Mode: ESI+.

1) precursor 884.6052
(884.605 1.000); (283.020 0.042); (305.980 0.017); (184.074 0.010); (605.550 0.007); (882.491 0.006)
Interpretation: Likely formula C48H86NO11P ([M+H]+, ion C48H87NO11P+). A better scan would help confirm this. Retention 9.4 min.

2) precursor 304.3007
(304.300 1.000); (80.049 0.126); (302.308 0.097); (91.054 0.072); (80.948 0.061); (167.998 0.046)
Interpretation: Fragment formulas: 91.054 C7H7+, 80.049 C5H6N+. The ion is C21H38N+. Retention 11.3 min.

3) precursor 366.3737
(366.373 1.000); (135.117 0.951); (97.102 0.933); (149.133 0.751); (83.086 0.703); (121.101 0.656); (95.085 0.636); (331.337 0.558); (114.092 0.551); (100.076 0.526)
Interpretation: Mass differences fit H2O + NH3 to 331.337. Fragment formulas: 149.133 C11H17+, 135.117 C10H15+, 121.101 C9H13+, 97.102 C7H13+, 95.085 C7H11+, 83.086 C6H11+. Tentatively the lipid FA 24:1 amide (C24H47NO, [M+H]+). Retention 9.7 min.

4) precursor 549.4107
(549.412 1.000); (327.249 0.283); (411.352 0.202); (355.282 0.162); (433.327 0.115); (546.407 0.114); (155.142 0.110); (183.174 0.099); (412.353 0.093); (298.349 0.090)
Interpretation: Likely formula C31H58O6 ([M+Na]+, ion C31H58NaO6+). Likely class: Glycerolipids. A better scan would help confirm this. Retention 10.5 min.

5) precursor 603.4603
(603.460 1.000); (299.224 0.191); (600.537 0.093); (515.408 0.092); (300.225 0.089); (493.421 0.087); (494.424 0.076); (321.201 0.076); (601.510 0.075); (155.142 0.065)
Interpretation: Best ion formula, uncertain: C35H64NaO6+. Retention 11.0 min.

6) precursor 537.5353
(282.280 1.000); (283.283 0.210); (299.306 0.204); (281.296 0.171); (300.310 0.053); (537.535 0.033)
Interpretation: Assigned ions: 299.306 C18H39N2O+, 282.280 C18H36NO+. Tentatively N-[2-(hexadecanoylamino)ethyl]hexadecanamide, CCCCCCCCCCCCCCCC(=O)NCCNC(=O)CCCCCCCCCCCCCCC or a related isomer (C34H68N2O2, [M+H]+). Likely class: Fatty Acyls. Retention 11.4 min.
Ranked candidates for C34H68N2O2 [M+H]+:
- N-[2-(hexadecanoylamino)ethyl]hexadecanamide, CCCCCCCCCCCCCCCC(=O)NCCNC(=O)CCCCCCCCCCCCCCC, p=0.68
- something else, p=0.32

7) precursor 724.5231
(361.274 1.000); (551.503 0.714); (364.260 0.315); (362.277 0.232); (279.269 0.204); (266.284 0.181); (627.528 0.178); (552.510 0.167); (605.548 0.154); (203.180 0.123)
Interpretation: Fragment formulas: 551.503 C35H67O4+, 364.260 C18H39NO4P+, 361.274 C23H37O3+. Best ion formula, uncertain: C41H75NO7P+. Likely class: Glycerophospholipids. Retention 9.7 min.

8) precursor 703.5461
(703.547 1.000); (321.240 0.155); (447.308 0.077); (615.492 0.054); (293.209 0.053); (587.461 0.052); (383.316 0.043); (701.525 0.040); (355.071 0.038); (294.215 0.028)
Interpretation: Assigned ions: 615.492 C37H68NaO5+, 587.461 C35H64NaO5+, 447.308 C25H44NaO5+. Best ion formula, uncertain: C41H76NaO7+. Retention 11.3 min.

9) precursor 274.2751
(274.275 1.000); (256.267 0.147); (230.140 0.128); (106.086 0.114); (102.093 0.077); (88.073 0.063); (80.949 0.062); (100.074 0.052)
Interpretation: Mass differences fit H2O to 256.267. The ion is C16H36NO2+. Retention 9.9 min.

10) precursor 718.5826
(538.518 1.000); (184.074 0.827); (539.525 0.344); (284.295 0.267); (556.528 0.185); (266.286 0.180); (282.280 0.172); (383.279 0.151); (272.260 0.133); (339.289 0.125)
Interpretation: Mass differences fit C6H10O5 to 556.528, C6H12O6 to 538.518. Retention 9.8 min.

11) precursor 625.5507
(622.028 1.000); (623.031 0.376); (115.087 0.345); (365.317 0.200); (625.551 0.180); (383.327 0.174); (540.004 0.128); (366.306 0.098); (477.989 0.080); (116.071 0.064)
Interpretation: Peaks explained: 365.317 C22H41N2O2+, 115.087 C5H11N2O+. The ion is C37H73N2O5+. Much of the strong signal is not assigned to this ion. Retention 9.1 min.

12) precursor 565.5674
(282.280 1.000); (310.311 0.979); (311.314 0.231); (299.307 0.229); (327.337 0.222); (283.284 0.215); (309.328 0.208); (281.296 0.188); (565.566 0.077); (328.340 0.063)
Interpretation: Main product ions: 310.311 C20H40NO+, 299.307 C18H39N2O+, 282.280 C18H36NO+. [M+H]+ of C36H72N2O2; probably N-[2-(hexadecanoylamino)ethyl]octadecanamide, CCCCCCCCCCCCCCCCCC(=O)NCCNC(=O)CCCCCCCCCCCCCCC or a near isomer. Likely class: Fatty Acyls. Retention 9.8 min.
Ranked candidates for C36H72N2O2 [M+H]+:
- N-[2-(hexadecanoylamino)ethyl]octadecanamide, CCCCCCCCCCCCCCCCCC(=O)NCCNC(=O)CCCCCCCCCCCCCCC, p=0.73
- something else, p=0.27

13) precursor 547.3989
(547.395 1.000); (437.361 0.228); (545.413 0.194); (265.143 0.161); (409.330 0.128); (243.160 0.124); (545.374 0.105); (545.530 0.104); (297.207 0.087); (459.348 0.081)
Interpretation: Best ion formula, uncertain: C31H56NaO6+. Retention 10.2 min.

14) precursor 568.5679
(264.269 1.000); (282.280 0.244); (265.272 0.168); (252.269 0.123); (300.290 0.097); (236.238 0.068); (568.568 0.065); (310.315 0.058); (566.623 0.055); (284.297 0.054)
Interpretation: Best ion formula, uncertain: C36H74NO3+. A better scan would help confirm this. Retention 11.4 min.

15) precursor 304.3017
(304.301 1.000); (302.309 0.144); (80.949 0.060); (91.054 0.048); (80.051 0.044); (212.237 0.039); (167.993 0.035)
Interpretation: The ion is C21H38N+. A better scan would help confirm this. Retention 10.8 min.

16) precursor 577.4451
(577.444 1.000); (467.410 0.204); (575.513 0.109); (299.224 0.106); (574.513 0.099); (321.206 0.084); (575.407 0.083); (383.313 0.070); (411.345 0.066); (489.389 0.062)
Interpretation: Fragments: 321.206 C17H30NaO4+, 299.224 C17H31O4+. Best ion formula, uncertain: C33H62NaO6+. Retention 11.0 min.

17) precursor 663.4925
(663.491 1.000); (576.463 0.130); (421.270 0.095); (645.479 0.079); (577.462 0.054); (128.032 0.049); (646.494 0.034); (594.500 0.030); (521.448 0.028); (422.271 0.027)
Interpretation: Mass differences fit H2O to 645.479. Tentatively Topostin D (D640), CCCCCCCCCCCCCC(CC(=O)NCC(=O)NC(CO)C(=O)O)OC(=O)CCCCCCCCCCCC(C)C or a related isomer (C36H68N2O7, [M+Na]+). Likely class: Carboxylic acids and derivatives. Retention 9.9 min.
Ranked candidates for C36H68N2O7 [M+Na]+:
- CC(C)CCCCCCCCCCCC(=O)OC(CCCCCCCCCCC(C)C)CC(=O)NCC(=O)NC(CO)C(=O)O, p=0.30
- Topostin D (D640), CCCCCCCCCCCCCC(CC(=O)NCC(=O)NC(CO)C(=O)O)OC(=O)CCCCCCCCCCCC(C)C, p=0.11
- NAGlySer 15:0/16:0, CCCCCCCCCCCCCCC(=O)OC(CCCCCCCC)CCCCCCC(=O)NCC(=O)NC(CO)C(=O)O, p=0.04
- CC(C)CCCCCCCCCCCC(CC(=O)NCC(=O)NC(CO)C(=O)O)OC(=O)CCCCCCCCCCC(C)C (in silico), p=0.03
- something else, p=0.52

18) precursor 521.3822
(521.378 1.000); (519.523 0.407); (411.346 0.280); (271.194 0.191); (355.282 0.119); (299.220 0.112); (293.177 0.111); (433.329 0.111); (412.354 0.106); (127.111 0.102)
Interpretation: The ion is C29H54NaO6+. Retention 10.1 min.

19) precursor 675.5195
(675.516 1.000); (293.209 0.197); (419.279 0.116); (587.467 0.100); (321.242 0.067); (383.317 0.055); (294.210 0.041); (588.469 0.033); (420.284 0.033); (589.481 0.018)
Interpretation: Best ion formula, uncertain: C39H72NaO7+. Retention 10.9 min.

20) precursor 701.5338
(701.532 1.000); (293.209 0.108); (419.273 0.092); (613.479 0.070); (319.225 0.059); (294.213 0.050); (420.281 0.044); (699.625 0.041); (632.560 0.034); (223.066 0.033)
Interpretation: Best ion formula, uncertain: C41H74NaO7+. Retention 10.9 min.

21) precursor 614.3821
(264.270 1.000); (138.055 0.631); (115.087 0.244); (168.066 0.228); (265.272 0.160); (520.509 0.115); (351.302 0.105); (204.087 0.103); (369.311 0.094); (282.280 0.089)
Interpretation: Low-mass fragments fit 115.087 C5H11N2O+. Retention 9.0 min.

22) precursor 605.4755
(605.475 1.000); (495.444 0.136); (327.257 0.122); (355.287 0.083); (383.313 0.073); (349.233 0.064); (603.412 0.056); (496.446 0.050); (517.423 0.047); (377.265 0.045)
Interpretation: Best ion formula, uncertain: C35H66NaO6+. Retention 11.5 min.

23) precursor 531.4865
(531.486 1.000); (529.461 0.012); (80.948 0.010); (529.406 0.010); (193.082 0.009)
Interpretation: The ion is C32H64N2NaO2+. This ion alone may not settle the call. Retention 10.6 min.

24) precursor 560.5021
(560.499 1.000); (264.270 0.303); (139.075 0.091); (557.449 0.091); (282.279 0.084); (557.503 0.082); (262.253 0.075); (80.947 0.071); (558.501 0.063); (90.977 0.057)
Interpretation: Tentatively the lipid Cer 34:1;O2 (C34H67NO3, [M+Na]+). Retention 10.7 min.

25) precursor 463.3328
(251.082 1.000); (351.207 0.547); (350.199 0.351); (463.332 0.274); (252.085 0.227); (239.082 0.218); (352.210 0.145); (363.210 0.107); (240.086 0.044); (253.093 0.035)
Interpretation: Fragments: 363.210 C23H27N2O2+, 351.207 C22H27N2O2+, 251.082 C15H11N2O2+, 239.082 C14H11N2O2+. Tentatively 1,4-bis(octylamino)anthracene-9,10-dione, CCCCCCCCNc1ccc(NCCCCCCCC)c2c1C(=O)c1ccccc1C2=O or a related isomer (C30H42N2O2, [M+H]+). Likely class: Anthracenes. Retention 10.2 min.
Ranked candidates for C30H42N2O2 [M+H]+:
- 1,4-bis(octylamino)anthracene-9,10-dione, CCCCCCCCNc1ccc(NCCCCCCCC)c2c1C(=O)c1ccccc1C2=O, p=0.26
- 1,4-bis(2-ethylhexylamino)anthracene-9,10-dione, CCCCC(CC)CNc1ccc(NCC(CC)CCCC)c2c1C(=O)c1ccccc1C2=O, p=0.26
- something else, p=0.48

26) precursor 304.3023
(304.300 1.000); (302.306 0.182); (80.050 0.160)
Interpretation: Best ion formula, uncertain: C21H38N+. Retention 9.8 min.

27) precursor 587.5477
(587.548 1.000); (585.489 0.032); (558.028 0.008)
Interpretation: The ion is C36H72N2NaO2+. This ion alone may not settle the call. Retention 9.7 min.

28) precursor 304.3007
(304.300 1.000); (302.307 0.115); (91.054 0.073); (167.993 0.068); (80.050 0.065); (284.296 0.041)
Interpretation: Best ion formula, uncertain: C21H38N+. A better scan would help confirm this. Retention 10.3 min.

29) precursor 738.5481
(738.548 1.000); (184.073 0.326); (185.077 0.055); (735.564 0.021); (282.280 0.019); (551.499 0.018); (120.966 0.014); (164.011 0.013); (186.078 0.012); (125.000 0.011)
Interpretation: Probably PC O-34:5, C42H76NO7P, as [M+H]+. A better scan would help confirm this. Retention 9.6 min.

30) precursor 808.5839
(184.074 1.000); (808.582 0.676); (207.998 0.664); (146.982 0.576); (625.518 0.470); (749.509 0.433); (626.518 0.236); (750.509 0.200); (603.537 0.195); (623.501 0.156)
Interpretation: Mass differences fit C3H9N to 749.509. Assigned ions: 750.509 C40H74NNaO8P+, 749.509 C41H75NaO8P+, 207.998 C3H8NNaO6P+, 146.982 C2H5NaO4P+. Best ion formula, uncertain: C44H84NNaO8P+. Likely class: Glycerophospholipids. Retention 9.6 min.

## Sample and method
Source: Homo sapiens
Instrument: maXis
Sample: method: Vials; time: time point 3; extract: methanol; material: saliva
Title: SEED - Saliva Metabolomics
Accession: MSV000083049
